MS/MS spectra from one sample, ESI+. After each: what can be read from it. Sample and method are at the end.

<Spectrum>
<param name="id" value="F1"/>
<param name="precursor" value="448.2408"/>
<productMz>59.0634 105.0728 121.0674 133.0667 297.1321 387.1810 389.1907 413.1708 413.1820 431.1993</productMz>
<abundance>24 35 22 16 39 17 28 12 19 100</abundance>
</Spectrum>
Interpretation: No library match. Formula candidates: C27H34N3OS+, score 0.11. Eluted at 32 s.

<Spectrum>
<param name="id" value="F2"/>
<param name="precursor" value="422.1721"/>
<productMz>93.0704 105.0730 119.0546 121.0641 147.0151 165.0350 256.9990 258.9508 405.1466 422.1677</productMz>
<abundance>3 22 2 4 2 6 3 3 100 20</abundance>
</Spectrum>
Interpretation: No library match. Formula candidates: C20H28N3O5S+, score 0.39. Losses from the precursor: NH3 to 405.1466. Eluted at 45 s.

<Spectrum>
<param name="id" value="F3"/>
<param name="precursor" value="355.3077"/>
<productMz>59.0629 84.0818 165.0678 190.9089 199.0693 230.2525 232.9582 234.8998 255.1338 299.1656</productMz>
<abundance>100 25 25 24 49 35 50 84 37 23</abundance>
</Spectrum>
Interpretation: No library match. No formula scored well. Small ions: 84.0818 C5H10N+. Often a marker: 84.0818 (lysine or pipecolate immonium); isomers are possible. Eluted at 51 s.

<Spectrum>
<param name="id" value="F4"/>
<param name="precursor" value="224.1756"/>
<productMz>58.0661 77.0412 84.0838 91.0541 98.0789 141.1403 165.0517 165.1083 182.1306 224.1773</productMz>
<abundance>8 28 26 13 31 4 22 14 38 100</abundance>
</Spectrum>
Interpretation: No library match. No formula scored well. Losses from the precursor: C3H6 to 182.1306. Small ions: 141.1403 C8H17N2+, 58.0661 C3H8N+. Eluted at 52 s.

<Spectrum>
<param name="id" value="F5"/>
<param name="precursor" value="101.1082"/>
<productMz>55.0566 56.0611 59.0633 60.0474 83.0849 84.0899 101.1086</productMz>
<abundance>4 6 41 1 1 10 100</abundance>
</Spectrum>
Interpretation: Best ion formula, uncertain: C5H13N2+. A better scan would help confirm this. Eluted at 82 s.

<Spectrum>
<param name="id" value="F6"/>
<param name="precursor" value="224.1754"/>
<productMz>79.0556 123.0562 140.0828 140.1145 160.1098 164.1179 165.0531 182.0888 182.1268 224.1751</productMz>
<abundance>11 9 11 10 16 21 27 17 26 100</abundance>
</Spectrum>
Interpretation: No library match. No formula scored well. Small ions: 79.0556 C6H7+. Eluted at 100 s.

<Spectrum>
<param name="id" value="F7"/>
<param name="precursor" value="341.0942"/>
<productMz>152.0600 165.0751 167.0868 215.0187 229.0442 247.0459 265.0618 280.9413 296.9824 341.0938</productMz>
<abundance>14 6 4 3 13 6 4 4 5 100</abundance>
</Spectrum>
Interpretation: Likely formula C19H17O4P ([M+H]+, ion C19H18O4P+). Eluted at 101 s.

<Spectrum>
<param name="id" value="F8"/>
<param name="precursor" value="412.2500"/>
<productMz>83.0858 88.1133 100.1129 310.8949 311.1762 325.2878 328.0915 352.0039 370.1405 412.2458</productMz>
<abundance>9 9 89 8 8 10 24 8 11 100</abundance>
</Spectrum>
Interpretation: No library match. Formula candidates: C25H34NO4+, score 0.17. Small ions: 100.1129 C6H14N+, 88.1133 C5H14N+, 83.0858 C6H11+. Eluted at 135 s.

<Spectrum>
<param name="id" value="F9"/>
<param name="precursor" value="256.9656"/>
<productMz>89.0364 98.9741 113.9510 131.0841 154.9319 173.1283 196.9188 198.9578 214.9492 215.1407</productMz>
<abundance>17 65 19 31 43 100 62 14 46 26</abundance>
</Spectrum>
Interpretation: Likely inorganic or metal-containing ion. Eluted at 142 s.

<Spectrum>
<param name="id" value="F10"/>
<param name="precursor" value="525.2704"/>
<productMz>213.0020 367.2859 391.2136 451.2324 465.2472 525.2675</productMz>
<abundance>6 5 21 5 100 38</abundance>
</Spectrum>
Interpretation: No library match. Formula candidates: C27H41O10+, score 0.22. Losses from the precursor: C2H4O2 to 465.2472. Eluted at 189 s.

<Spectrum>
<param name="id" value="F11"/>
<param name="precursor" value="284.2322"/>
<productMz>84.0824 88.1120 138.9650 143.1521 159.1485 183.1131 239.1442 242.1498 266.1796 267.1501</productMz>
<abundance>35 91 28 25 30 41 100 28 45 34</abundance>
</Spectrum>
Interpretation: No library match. No formula scored well. Small ions: 88.1120 C5H14N+, 84.0824 C5H10N+. Often a marker: 84.0824 (lysine or pipecolate immonium); isomers are possible. Eluted at 213 s.

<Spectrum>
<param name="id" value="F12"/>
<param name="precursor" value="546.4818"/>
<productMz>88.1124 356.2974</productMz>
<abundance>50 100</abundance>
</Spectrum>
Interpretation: The ion is C33H65NNaO3+. Another ion of the same compound would help confirm this. Eluted at 393 s.

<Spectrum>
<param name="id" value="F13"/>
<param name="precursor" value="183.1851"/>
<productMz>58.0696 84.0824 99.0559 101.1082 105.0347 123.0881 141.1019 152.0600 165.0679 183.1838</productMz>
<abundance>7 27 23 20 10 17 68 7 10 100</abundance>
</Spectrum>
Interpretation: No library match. No formula scored well. Small ions: 101.1082 C5H13N2+. Eluted at 396 s.

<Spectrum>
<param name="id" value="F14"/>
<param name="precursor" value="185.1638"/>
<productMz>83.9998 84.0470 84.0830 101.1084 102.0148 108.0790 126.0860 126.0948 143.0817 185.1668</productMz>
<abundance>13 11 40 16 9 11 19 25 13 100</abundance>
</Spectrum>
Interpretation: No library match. No formula scored well. Eluted at 397 s.

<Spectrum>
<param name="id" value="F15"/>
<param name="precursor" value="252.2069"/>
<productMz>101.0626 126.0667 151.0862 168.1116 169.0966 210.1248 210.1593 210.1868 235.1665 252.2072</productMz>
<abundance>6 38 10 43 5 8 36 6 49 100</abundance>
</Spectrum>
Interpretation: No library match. Formula candidates: C14H26N3O+, score 0.45. Losses from the precursor: C3H6 to 210.1593. Eluted at 409 s.

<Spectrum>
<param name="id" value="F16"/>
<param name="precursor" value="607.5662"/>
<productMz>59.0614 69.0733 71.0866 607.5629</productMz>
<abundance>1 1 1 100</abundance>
<label>"" "" "C5H11+" "C39H75O4+ (precursor)"</label>
</Spectrum>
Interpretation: Best ion formula, uncertain: C39H75O4+. Eluted at 413 s.

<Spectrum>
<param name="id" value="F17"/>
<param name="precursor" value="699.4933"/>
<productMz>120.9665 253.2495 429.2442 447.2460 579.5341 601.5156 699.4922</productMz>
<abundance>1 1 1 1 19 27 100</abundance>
<label>"" "" "" "" "C35H72NaO4+" "C37H70NaO4+ (H3PO4 lost)" "C37H73NaO8P+ (precursor)"</label>
</Spectrum>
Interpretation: Likely formula C37H73O8P ([M+Na]+, ion C37H73NaO8P+). Class: Glycerophospholipids. Eluted at 460 s.

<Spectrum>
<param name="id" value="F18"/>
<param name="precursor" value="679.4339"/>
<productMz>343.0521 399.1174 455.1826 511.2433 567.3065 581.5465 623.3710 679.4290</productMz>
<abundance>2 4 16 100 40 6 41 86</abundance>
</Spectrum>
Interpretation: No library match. Formula candidates: C38H64O8P+, score 0.13. Losses from the precursor: C4H8 to 623.3710. Eluted at 498 s.

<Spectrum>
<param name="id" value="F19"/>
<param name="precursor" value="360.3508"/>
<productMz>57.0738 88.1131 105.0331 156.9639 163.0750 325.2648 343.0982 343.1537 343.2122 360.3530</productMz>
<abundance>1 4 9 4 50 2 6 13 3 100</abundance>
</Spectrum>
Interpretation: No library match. Formula candidates: C21H46NO3+, score 0.17. Small ions: 88.1131 C5H14N+. Eluted at 547 s.

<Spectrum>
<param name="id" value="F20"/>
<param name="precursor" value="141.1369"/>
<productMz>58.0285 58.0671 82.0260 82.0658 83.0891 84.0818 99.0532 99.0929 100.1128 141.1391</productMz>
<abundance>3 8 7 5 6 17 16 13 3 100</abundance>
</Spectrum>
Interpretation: Likely formula C8H16N2 ([M+H]+, ion C8H17N2+). Eluted at 662 s.

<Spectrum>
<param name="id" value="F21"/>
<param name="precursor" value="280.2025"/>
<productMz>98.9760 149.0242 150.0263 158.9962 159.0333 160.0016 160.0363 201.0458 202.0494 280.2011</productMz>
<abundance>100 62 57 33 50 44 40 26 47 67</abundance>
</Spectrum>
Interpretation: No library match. No formula scored well. Eluted at 676 s.

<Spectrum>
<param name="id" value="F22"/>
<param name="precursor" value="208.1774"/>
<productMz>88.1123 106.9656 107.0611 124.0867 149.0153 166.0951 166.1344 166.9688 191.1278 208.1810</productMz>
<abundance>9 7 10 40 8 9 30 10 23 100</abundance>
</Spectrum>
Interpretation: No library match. No formula scored well. Small ions: 88.1123 C5H14N+. Eluted at 713 s.

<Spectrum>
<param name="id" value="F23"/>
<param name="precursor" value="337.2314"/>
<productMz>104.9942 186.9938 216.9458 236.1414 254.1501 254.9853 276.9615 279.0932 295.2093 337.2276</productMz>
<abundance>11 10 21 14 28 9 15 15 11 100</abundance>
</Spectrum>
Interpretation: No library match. No formula scored well. Eluted at 737 s.

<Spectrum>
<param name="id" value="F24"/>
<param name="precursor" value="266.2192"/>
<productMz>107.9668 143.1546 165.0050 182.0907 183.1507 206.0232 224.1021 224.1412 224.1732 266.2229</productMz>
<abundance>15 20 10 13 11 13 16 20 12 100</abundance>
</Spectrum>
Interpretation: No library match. No formula scored well. Losses from the precursor: C3H6 to 224.1732. Small ions: 143.1546 C8H19N2+. Eluted at 990 s.

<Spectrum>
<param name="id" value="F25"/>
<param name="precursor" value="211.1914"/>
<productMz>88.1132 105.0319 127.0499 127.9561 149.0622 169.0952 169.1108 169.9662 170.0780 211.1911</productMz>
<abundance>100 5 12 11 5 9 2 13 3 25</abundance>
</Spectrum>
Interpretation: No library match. Formula candidates: C11H23N4+, score 0.10. Small ions: 88.1132 C5H14N+. Eluted at 1046 s.

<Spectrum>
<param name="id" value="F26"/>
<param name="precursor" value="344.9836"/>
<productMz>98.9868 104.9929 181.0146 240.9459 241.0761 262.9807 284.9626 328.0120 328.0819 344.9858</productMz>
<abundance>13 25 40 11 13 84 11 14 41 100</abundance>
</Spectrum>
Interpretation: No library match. No formula scored well. Losses from the precursor: C2H4O2 to 284.9626. Eluted at 1068 s.

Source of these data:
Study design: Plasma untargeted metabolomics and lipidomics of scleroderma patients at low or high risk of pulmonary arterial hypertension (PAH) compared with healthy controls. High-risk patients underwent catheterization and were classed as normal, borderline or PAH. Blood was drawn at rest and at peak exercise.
Material: lipid standards
Run type: standard
Method: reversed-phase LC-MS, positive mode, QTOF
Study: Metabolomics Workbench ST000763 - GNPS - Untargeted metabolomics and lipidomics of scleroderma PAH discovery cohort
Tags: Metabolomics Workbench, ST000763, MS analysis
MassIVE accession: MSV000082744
